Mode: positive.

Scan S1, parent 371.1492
(371.1501,10.28%) <C21H23O6+ precursor>
(215.0426,8.45%)
(204.0370,25.20%)
(203.0340,100.00%) <C11H7O4+>
(185.1166,11.94%) <C10H17O3+>
(167.1060,13.51%) <C10H15O2+>
(147.0468,7.35%)
(123.1132,6.92%)
(121.0999,10.75%)
(107.0846,8.67%) <C8H11+>
Annotation: Tentative composition C21H23O6+. It comes off at 5.1 min.

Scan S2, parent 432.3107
(339.2675,100.00%) <C24H35O+>
(321.2579,70.21%) <C24H33+>
(213.1629,98.44%) <C16H21+>
(201.1629,59.57%) <C15H21+>
(177.1274,49.34%) <C12H17O+>
(175.1481,50.29%) <C13H19+>
(161.1319,87.50%) <C12H17+>
(159.1169,63.28%) <C12H15+>
(147.1163,73.78%) <C11H15+>
(145.1012,55.66%) <C11H13+>
Annotation: [M+H-H2O]+ of C26H43NO5; probably Glycoursodeoxycholic acid, CC(CCC(=O)NCC(=O)O)C1CCC2C3C(O)CC4CC(O)CCC4(C)C3CCC12C or a near isomer. It comes off at 5.0 min.
Possible structures (probability): Glycoursodeoxycholic acid, CC(CCC(=O)NCC(=O)O)C1CCC2C3C(O)CC4CC(O)CCC4(C)C3CCC12C as [M+H-H2O]+ (0.18); CC(CCC(=O)NCC(=O)O)C1CCC2C3CC=C4CC(O)CCC4(C)C3CCC12C as [M+H]+ (0.06); Glycohyodeoxycholic acid, CC(CCC(=O)NCC(=O)O)C1CCC2C3CC(O)C4CC(O)CCC4(C)C3CCC12C as [M+H-H2O]+ (0.04); none of these (0.72)

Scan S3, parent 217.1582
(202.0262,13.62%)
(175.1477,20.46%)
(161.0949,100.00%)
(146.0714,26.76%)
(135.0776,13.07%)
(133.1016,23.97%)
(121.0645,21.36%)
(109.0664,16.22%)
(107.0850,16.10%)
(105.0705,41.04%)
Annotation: Tentative composition C15H21O+. It comes off at 5.0 min.

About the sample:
Source given for the study: Chordata
Instrument: maXis
Run details: extract: methanol (100%); method: C18 reverse phase, ESI positive, maXis Impact HD; health: no disease reported; animal group: amphibian; material: feces (bile acid extract)
Project: TEST Bile Acids
Tags: Bile Acids
Accession: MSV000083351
